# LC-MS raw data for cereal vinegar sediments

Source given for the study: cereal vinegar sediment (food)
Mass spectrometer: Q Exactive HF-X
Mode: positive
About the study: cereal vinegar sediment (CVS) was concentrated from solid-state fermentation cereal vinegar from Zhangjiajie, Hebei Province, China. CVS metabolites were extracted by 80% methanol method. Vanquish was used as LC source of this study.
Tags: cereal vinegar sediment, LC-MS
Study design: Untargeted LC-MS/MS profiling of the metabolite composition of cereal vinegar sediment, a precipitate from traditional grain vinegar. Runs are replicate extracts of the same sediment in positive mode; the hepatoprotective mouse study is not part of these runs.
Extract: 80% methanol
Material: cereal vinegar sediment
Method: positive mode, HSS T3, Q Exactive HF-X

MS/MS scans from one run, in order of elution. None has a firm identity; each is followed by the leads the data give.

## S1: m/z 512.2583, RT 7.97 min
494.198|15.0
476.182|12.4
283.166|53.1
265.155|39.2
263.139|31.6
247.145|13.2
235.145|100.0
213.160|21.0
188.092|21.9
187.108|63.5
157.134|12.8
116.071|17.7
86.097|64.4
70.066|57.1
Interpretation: By mass alone: 157.134 C8H17N2O+, 116.071 C5H10NO2+, 86.097 C5H12N+, 70.066 C4H8N+. Often a marker: 86.097 (leucine or isoleucine immonium), 70.066 (proline immonium); isomers are possible.

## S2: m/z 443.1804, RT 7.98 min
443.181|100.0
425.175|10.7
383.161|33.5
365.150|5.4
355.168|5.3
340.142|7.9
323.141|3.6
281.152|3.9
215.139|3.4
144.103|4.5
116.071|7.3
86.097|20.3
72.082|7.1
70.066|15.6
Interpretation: Ion C23H27N2O7+, likely [M+H]+ of C23H26N2O7; structure open.
Peak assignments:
70.066: C4H8N+
72.082: C4H10N+
86.097: C5H12N+
116.071: C5H10NO2+
144.103: C7H14NO2+
215.139: C10H19N2O3+
323.141: C19H19N2O3+
340.142: C19H20N2O4+•
365.150: C21H21N2O4+ loss of C2H6O3
383.161: C21H23N2O5+ loss of C2H4O2
443.181: C23H27N2O7+ (precursor)

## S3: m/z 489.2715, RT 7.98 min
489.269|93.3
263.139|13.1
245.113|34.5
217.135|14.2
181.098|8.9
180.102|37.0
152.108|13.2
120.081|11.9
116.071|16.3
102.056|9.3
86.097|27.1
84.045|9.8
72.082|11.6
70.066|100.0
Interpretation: By mass alone: 152.108 C9H14NO+, 120.081 C8H10N+, 116.071 C5H10NO2+, 102.056 C4H8NO2+, 86.097 C5H12N+, 84.045 C4H6NO+, 72.082 C4H10N+, 70.066 C4H8N+. Often a marker: 86.097 (leucine or isoleucine immonium), 70.066 (proline immonium); isomers are possible.

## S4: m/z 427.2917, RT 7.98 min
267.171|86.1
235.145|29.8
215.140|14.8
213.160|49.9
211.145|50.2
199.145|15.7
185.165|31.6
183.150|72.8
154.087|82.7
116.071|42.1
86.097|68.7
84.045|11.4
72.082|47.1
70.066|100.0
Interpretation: Best ion formula, uncertain: C21H39N4O5+. The call may need more than this one scan.
Peak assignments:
70.066: C4H8N+
72.082: C4H10N+
84.045: C4H6NO+
86.097: C5H12N+
116.071: C5H10NO2+
154.087: C8H12NO2+
183.150: C10H19N2O+
185.165: C10H21N2O+
199.145: C10H19N2O2+
211.145: C11H19N2O2+
213.160: C11H21N2O2+
215.140: C10H19N2O3+
235.145: C13H19N2O2+
267.171: C14H23N2O3+

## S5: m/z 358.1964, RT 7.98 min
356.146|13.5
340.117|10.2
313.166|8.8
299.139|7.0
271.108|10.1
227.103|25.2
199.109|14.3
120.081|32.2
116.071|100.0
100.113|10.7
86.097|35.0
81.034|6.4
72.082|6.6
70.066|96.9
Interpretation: Ion C16H28N3O6+, likely [M+H]+ of C16H27N3O6; structure open.
Peak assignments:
70.066: C4H8N+
72.082: C4H10N+
81.034: C5H5O+
86.097: C5H12N+
100.113: C6H14N+
116.071: C5H10NO2+
120.081: C8H10N+
199.109: C9H15N2O3+
227.103: C10H15N2O4+

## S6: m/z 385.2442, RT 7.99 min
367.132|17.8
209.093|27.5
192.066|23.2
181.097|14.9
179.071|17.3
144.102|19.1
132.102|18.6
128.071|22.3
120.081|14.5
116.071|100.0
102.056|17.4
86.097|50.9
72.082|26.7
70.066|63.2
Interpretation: Ion C18H33N4O5+, likely [M+H]+ of C18H32N4O5; structure open.
Peak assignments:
70.066: C4H8N+
72.082: C4H10N+
86.097: C5H12N+
102.056: C4H8NO2+
116.071: C5H10NO2+
120.081: C8H10N+
128.071: C6H10NO2+
132.102: C6H14NO2+
144.102: C7H14NO2+
179.071: C10H11O3+
181.097: C9H13N2O2+
192.066: C10H10NO3+
209.093: C10H13N2O3+

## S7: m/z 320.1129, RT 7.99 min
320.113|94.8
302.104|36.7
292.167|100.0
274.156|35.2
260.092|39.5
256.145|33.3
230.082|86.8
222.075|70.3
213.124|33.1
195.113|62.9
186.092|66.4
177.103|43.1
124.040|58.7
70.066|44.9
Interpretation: Ion C16H18NO6+, likely [M+H]+ of C16H17NO6; structure open.
Peak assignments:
70.066: C4H8N+
124.040: C6H6NO2+
186.092: C12H12NO+
230.082: C13H12NO3+ loss of C3H6O3
302.104: C16H16NO5+ loss of H2O
320.113: C16H18NO6+ (precursor)

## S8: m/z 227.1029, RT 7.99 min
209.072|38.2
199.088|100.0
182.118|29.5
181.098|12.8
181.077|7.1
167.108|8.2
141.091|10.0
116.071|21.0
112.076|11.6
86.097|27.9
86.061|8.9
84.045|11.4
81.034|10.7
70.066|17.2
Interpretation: Best ion formula, uncertain: C10H15N2O4+. The call may need more than this one scan.
